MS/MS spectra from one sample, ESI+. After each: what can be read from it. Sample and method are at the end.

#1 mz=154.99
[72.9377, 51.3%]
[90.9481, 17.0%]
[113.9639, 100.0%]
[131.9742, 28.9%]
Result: Likely inorganic or metal-containing ion. Retention 5.3 min.

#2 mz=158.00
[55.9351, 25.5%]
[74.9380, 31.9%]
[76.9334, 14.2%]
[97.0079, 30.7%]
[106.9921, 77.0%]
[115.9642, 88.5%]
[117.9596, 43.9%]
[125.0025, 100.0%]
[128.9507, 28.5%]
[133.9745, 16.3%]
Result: Likely inorganic or metal-containing ion. This scan alone may not settle the call. Retention 5.3 min.

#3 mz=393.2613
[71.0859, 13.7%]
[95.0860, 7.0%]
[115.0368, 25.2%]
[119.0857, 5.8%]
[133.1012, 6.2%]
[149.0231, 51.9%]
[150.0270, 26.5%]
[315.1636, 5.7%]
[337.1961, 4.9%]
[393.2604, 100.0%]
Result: Low-mass fragments fit 149.0231 C8H5O3+, 119.0857 C9H11+, 95.0860 C7H11+, 71.0859 C5H11+. Possible markers: 149.0231 (phthalate). Retention 5.4 min.

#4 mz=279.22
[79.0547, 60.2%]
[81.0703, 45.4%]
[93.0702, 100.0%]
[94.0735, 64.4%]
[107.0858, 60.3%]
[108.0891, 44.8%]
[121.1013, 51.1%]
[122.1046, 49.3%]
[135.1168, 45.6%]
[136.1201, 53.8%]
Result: Low-mass fragments fit 79.0547 C6H7+. Retention 5.4 min.

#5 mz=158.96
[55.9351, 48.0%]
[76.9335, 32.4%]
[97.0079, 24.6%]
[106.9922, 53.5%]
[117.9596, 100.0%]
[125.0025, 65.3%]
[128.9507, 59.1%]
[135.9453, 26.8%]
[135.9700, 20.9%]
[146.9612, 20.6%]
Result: Likely calcium adduct ion: CaC4H2NO2Na+. Retention 5.4 min.

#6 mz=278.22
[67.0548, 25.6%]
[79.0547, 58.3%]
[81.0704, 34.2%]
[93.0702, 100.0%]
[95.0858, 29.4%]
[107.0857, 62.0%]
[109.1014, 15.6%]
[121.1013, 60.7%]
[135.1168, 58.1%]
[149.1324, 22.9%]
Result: The ion is C18H29O2+. What was isolated is the M+1 isotope of that ion. Retention 5.4 min.

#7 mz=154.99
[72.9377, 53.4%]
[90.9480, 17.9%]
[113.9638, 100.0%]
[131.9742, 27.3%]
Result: Likely inorganic or metal-containing ion. Retention 5.4 min.

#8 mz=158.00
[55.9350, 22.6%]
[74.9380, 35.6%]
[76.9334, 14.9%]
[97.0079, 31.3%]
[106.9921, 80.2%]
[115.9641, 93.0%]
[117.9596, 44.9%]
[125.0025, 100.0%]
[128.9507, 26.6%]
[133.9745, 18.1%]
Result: Likely inorganic or metal-containing ion. This scan alone may not settle the call. Retention 5.4 min.

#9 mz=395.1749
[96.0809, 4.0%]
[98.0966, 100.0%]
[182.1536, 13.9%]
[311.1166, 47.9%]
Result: Low-mass fragments fit 98.0966 C6H12N+. Retention 5.4 min.

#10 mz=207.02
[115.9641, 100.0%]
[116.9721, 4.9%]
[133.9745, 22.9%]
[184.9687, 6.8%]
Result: Likely inorganic or metal-containing ion. This scan alone may not settle the call. Retention 5.4 min.

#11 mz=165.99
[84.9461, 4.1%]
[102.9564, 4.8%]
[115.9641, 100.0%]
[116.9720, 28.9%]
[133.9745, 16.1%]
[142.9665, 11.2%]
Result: Likely inorganic or metal-containing ion. Retention 5.4 min.

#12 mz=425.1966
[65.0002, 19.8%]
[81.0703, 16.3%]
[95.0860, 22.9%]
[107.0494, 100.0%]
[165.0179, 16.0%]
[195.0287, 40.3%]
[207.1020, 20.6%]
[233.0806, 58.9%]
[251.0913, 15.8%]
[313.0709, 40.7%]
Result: Low-mass fragments fit 107.0494 C7H7O+, 95.0860 C7H11+, 81.0703 C6H9+. Retention 5.4 min.

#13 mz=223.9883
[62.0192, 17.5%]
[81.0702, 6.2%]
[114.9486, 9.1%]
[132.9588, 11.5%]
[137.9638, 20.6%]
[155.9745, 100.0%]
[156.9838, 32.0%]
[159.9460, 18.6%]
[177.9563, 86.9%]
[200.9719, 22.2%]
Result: Likely inorganic or metal-containing ion. Retention 5.4 min.

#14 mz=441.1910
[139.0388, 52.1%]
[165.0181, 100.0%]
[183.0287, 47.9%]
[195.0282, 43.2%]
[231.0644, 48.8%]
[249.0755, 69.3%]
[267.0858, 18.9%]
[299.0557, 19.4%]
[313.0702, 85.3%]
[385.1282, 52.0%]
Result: Low-mass fragments fit 139.0388 C7H7O3+. Retention 5.4 min.

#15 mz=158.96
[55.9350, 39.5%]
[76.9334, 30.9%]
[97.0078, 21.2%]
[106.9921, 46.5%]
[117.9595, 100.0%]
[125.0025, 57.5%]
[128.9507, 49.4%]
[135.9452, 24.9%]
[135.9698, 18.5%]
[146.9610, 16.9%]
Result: Likely calcium adduct ion: CaC4H2NO2Na+. Retention 5.4 min.

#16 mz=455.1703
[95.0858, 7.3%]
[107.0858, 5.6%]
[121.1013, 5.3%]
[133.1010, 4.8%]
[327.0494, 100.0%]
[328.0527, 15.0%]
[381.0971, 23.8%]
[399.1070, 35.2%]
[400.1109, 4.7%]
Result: Low-mass fragments fit 107.0858 C8H11+, 95.0858 C7H11+. Retention 5.4 min.

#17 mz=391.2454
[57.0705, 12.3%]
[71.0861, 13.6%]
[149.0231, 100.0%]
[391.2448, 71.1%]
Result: Low-mass fragments fit 149.0231 C8H5O3+, 71.0861 C5H11+. Possible markers: 149.0231 (phthalate). Retention 5.4 min.

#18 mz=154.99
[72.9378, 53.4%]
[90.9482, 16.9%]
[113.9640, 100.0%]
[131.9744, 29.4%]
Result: Likely inorganic or metal-containing ion. Retention 5.4 min.

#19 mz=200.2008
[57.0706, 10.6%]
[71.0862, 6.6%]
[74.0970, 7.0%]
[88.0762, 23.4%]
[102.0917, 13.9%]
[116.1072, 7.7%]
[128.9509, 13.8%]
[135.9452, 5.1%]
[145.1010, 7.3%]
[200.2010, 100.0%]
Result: Low-mass fragments fit 116.1072 C6H14NO+, 102.0917 C5H12NO+, 88.0762 C4H10NO+, 74.0970 C4H12N+. Retention 5.4 min.

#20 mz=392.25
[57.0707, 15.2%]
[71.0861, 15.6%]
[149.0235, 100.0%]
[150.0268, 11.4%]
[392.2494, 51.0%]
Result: Ion C21H36NaO5+, likely [M+Na]+ of C21H36O5; structure open. What was isolated is the M+1 isotope of that ion. Retention 5.4 min.

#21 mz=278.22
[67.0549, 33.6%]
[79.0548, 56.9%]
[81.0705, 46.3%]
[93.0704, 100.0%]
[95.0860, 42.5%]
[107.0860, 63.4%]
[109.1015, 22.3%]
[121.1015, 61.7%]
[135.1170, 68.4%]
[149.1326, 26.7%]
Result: Ion formula probably C18H29O2+. What was isolated is the M+1 isotope of that ion. Retention 5.4 min.

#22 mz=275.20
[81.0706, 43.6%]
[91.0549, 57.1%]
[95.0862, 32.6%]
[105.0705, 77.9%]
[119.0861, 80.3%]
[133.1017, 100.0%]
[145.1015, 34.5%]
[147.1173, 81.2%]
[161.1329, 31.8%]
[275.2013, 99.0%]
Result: Low-mass fragments fit 161.1329 C12H17+, 147.1173 C11H15+, 145.1015 C11H13+, 119.0861 C9H11+, 105.0705 C8H9+. Retention 5.4 min.

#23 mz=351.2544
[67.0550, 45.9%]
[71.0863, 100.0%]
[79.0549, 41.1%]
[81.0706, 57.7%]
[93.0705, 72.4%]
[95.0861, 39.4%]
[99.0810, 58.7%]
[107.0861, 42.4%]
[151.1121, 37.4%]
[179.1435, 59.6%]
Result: Low-mass fragments fit 151.1121 C10H15O+, 107.0861 C8H11+, 99.0810 C6H11O+, 95.0861 C7H11+, 93.0705 C7H9+. Retention 5.5 min.

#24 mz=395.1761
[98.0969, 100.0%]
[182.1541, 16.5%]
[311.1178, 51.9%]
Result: Low-mass fragments fit 98.0969 C6H12N+. Retention 5.5 min.

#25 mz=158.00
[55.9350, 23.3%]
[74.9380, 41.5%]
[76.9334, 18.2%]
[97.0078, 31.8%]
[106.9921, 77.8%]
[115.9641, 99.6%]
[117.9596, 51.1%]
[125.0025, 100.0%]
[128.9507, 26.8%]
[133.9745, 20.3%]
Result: Likely inorganic or metal-containing ion. This scan alone may not settle the call. Retention 5.5 min.

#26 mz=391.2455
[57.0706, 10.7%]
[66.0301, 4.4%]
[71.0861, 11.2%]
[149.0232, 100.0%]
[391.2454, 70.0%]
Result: Low-mass fragments fit 71.0861 C5H11+. Retention 5.5 min.

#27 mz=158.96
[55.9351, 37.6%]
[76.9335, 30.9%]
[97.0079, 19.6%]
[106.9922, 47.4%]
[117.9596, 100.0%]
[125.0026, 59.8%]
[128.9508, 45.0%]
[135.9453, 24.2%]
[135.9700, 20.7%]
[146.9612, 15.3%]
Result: Likely calcium adduct ion: CaC4H2NO2Na+. Retention 5.5 min.

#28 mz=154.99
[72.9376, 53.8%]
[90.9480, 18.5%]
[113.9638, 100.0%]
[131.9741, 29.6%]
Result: Likely inorganic or metal-containing ion. Retention 5.5 min.

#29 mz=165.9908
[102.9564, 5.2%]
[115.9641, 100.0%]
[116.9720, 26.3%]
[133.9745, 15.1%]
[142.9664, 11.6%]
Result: Likely inorganic or metal-containing ion. Retention 5.5 min.

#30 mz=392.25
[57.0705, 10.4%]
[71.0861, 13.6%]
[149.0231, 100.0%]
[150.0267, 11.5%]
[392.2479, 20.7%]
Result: Ion formula probably C21H36NaO5+. What was isolated is the M+1 isotope of that ion. Retention 5.5 min.

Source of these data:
Sample origin: Euphorbiaceae
Mass spectrometer: Q-Exactive Plus
Preparation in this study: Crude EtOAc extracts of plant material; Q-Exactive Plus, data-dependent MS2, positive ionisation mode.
Material: plant crude extract
Extract: ethyl acetate
Setting: New Caledonia
Method: Q-Exactive Plus, ddMS2, positive mode
Project: New Caledonian Euphorbiaceae part1
